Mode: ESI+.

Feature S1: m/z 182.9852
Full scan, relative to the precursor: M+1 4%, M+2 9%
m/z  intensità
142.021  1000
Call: Reads as inorganic or metal-containing ion. This scan alone may not settle the call. Retention time: 709 s. Energy setting: 35.

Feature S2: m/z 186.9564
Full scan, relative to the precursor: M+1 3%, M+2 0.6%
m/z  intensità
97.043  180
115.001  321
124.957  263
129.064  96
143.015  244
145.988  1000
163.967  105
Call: Reads as inorganic or metal-containing ion. This scan alone may not settle the call. Retention time: 712 s. Energy setting: 35.

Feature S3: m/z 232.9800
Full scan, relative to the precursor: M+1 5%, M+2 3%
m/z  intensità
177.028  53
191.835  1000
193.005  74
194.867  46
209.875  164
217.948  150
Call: Reads as inorganic or metal-containing ion. Retention time: 713 s. Energy setting: 35.

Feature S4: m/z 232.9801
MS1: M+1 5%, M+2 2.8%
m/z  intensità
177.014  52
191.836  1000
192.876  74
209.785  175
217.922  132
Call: Reads as inorganic or metal-containing ion. This scan alone may not settle the call. Retention time: 711 s. Energy setting: 35.

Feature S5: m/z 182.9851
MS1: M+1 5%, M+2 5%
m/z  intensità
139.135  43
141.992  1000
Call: Reads as inorganic or metal-containing ion. This scan alone may not settle the call. Retention time: 713 s. Energy setting: 35.

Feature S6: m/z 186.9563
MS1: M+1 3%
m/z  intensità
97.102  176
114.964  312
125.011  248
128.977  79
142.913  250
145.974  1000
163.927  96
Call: Reads as inorganic or metal-containing ion. Retention time: 709 s. Energy setting: 35.

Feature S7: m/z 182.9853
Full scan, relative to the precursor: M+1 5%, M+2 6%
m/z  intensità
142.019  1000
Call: Reads as inorganic or metal-containing ion. This scan alone may not settle the call. Retention time: 711 s. Energy setting: 35.

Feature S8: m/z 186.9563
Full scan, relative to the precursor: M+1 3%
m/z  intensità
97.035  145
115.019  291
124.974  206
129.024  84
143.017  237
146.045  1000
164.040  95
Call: Reads as inorganic or metal-containing ion. This scan alone may not settle the call. Retention time: 715 s. Energy setting: 35.

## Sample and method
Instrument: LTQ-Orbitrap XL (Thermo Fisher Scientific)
Sample: blank injection
Study: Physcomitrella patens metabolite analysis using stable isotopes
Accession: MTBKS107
